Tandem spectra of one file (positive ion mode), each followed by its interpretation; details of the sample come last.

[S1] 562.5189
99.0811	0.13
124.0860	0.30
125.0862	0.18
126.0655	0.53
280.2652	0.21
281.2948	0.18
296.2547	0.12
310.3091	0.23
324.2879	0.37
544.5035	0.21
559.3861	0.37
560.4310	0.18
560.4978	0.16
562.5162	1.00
The ion is C36H68NO3+. A better scan would help confirm this. RT = 544 s

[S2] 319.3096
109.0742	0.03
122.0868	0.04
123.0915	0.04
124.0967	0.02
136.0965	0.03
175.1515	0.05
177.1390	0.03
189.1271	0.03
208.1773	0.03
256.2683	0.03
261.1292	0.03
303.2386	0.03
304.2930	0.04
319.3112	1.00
Ion formula probably C21H39N2+. A better scan would help confirm this. RT = 544 s

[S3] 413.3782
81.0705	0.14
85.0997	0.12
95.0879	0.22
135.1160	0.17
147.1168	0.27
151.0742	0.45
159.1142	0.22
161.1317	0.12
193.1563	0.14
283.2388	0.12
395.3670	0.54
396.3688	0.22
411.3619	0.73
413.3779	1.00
Ion formula probably C29H49O+. RT = 545 s

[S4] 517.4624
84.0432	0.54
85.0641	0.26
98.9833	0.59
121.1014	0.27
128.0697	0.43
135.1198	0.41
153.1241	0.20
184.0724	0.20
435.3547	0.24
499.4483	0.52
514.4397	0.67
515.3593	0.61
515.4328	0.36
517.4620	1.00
Not annotated. RT = 546 s

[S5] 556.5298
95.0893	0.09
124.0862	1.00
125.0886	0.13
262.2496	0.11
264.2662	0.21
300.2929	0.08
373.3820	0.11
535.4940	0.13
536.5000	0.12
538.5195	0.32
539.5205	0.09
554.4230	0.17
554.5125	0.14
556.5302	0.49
Likely formula C34H69NO4 ([M+H]+, ion C34H70NO4+). Some main peaks are unassigned, so the spectrum may be mixed. RT = 546 s

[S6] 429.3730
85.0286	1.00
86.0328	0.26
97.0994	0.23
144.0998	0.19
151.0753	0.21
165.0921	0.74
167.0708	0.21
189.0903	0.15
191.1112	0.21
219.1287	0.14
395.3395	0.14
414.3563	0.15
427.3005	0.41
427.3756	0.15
By mass alone: 151.0753 C9H11O2+, 85.0286 C4H5O2+. RT = 548 s

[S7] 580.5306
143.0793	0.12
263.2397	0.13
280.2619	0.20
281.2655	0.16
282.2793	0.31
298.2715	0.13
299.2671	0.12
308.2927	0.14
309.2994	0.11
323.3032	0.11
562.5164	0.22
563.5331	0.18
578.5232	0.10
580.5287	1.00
Likely formula C36H69NO4 ([M+H]+, ion C36H70NO4+). RT = 549 s

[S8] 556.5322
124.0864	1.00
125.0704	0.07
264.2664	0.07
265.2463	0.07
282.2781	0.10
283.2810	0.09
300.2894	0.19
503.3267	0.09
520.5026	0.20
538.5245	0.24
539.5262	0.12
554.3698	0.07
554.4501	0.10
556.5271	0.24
The ion is C34H70NO4+. A better scan would help confirm this. Some main peaks are unassigned, so the spectrum may be mixed. RT = 549 s

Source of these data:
Sample origin: Homo sapiens
MS platform: maXis
Study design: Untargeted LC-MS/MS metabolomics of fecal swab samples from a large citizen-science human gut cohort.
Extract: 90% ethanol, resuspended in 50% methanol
Material: feces
Title: AmericanGut3K dataset
Repository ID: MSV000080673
